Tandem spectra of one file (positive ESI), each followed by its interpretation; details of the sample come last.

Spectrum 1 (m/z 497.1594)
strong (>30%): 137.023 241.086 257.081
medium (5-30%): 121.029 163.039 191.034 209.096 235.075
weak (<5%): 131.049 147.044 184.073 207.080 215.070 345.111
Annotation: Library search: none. Candidate ion formulas, none certain: C30H25O7+ (100% of fragment height). tR 7.4 min.

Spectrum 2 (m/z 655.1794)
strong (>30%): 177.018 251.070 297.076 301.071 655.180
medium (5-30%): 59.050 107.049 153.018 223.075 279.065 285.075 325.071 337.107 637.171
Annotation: Ion formula probably C34H32NaO12+. Another ion of the same compound would help confirm this. tR 7.3 min.
Peak formulas, by exact mass: 59.050 = C3H7O+; 107.049 = C7H7O+; 153.018 = C7H5O4+; 177.018 = C9H5O4+; 223.075 = C15H11O2+; 251.070 = C16H11O3+; 297.076 = C17H13O5+; 301.071 = C16H13O6+; 325.071 = C18H13O6+; 637.171 = C34H30NaO11+ (loss of H2O); 655.180 = C34H32NaO12+ precursor

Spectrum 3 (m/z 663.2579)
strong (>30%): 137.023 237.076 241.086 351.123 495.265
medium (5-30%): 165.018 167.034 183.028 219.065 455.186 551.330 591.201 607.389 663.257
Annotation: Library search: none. Candidate ion formulas, none certain: C40H39O9+ (85% of fragment height); C38H40NaO9+ (91% of fragment height). tR 7.4 min.

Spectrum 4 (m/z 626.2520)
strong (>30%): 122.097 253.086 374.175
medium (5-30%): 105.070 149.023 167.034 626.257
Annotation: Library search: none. No formula scored well. By mass alone: 122.097 C8H12N+, 105.070 C8H9+. tR 7.4 min.

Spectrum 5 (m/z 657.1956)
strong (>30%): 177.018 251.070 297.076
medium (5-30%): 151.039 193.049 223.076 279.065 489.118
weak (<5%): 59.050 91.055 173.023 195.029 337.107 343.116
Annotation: Ion formula probably C36H33O12+. tR 7.4 min.
Peak formulas, by exact mass: 151.039 = C8H7O3+; 177.018 = C9H5O4+; 193.049 = C10H9O4+; 195.029 = C9H7O5+; 223.076 = C15H11O2+; 251.070 = C16H11O3+; 279.065 = C17H11O4+; 297.076 = C17H13O5+; 489.118 = C27H21O9+

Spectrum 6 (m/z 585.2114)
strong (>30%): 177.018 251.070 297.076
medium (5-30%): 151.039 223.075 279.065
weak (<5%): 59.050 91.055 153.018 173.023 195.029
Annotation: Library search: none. Candidate ion formulas, none certain: C34H33O9+ (98% of fragment height). tR 7.3 min.

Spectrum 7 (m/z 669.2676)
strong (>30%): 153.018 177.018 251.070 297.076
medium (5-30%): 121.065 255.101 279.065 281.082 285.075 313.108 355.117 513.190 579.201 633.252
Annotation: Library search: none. Candidate ion formulas, none certain: C39H41O10+ (100% of fragment height). tR 7.3 min.

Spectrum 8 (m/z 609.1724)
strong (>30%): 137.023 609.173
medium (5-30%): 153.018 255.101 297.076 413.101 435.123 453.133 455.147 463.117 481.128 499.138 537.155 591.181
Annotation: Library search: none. Candidate ion formulas, none certain: C28H34O13P+ (94% of fragment height). tR 7.4 min.

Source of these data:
Species: Glycyrrhiza lepidota
Mass spectrometer: Orbitrap Fusion
Sample: setting: botanical garden, adult live plants
Study: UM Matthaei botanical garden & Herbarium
Keywords: Plant peptides
MassIVE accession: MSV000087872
